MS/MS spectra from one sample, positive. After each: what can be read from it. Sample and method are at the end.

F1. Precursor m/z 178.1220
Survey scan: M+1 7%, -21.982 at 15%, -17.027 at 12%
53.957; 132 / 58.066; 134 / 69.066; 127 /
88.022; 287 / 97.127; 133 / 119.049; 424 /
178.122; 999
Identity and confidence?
Best ion formula, uncertain: C11H16NO+. RT 1.0 min. Collision energy 35.

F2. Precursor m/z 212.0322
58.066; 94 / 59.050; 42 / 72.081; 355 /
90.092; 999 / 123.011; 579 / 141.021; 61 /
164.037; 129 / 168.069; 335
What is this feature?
Small ions: 72.081 C4H10N+, 58.066 C3H8N+. The spectrum may be mixed. RT 1.5 min. Collision energy 35.

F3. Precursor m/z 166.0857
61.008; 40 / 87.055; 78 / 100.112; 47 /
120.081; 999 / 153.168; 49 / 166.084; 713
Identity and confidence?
Losses from the precursor: CH2O2 to 120.081. Small ions: 120.081 C8H10N+. The spectrum may be mixed. RT 4.3 min. Collision energy 35.

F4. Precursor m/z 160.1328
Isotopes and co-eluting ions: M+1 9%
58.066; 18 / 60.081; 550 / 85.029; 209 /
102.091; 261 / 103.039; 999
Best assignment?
The ion is C8H18NO2+. Confidence 1.00. RT 6.4 min. Collision energy 35.
Fragment ions: m/z 60.081 C3H10N+ | m/z 85.029 C4H5O2+ loss of C4H13N | m/z 102.091 C5H12NO+ loss of C3H6O

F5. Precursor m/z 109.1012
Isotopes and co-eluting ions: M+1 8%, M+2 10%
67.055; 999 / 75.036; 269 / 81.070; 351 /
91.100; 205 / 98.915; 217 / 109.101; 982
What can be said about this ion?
The ion is C8H13+. A better scan would help confirm this. Confidence 0.98. RT 12.0 min. Collision energy 35.
Fragment ions: m/z 67.055 C5H7+ loss of C3H6 | m/z 81.070 C6H9+ loss of C2H4 | m/z 109.101 C8H13+ precursor

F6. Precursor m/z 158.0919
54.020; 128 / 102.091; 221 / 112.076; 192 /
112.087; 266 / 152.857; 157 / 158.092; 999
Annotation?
Ion C6H12N3O2+, likely [M+H]+ of C6H11N3O2; structure open. Confidence 0.74. The spectrum may be mixed. RT 14.1 min. Collision energy 35.
Fragment ions: m/z 102.091 C5H12NO+ loss of CN2O | m/z 112.087 C5H10N3+ loss of CH2O2 | m/z 158.092 C6H12N3O2+ precursor

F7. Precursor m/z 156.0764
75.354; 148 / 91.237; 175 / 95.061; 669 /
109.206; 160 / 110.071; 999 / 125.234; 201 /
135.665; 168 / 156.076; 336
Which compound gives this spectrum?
Likely histidine, NC(Cc1c[nH]cn1)C(=O)O or a close isomer (C6H9N3O2, [M+H]+). Class: Carboxylic acids and derivatives. Confidence 0.77. The spectrum may be mixed. RT 15.7 min. Collision energy 35.
Fragment ions: m/z 95.061 C5H7N2+ loss of CH3NO2 | m/z 110.071 C5H8N3+ loss of CH2O2 | m/z 156.076 C6H10N3O2+ precursor
Chance of each structure for C6H9N3O2 [M+H]+: histidine, NC(Cc1c[nH]cn1)C(=O)O, p=0.37 | NC(Cc1cn2n1C2)C(=O)O, p=0.03 | 2-amino-3-(4H-pyrazol-3-yl)propanoic acid, NC(CC1=NN=CC1)C(=O)O, p=0.03 | not listed, p=0.57

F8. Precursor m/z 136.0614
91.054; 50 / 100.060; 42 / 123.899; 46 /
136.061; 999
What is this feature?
Best ion formula, uncertain: C5H6N5+. The spectrum may be mixed. RT 19.6 min. Collision energy 35.

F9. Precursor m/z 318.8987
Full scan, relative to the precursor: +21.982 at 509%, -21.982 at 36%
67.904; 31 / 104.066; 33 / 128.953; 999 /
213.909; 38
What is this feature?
Likely inorganic or metal-containing ion. Confidence 0.65. RT 24.5 min. Collision energy 35.

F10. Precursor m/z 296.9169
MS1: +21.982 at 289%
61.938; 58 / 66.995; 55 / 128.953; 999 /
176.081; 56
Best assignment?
Likely inorganic or metal-containing ion. Confidence 0.65. RT 27.5 min. Collision energy 35.

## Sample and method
Organism: Mus musculus
Instrument: Thermo Q Exactive Orbitrap
Material: placenta
Genotype: wild type
Method: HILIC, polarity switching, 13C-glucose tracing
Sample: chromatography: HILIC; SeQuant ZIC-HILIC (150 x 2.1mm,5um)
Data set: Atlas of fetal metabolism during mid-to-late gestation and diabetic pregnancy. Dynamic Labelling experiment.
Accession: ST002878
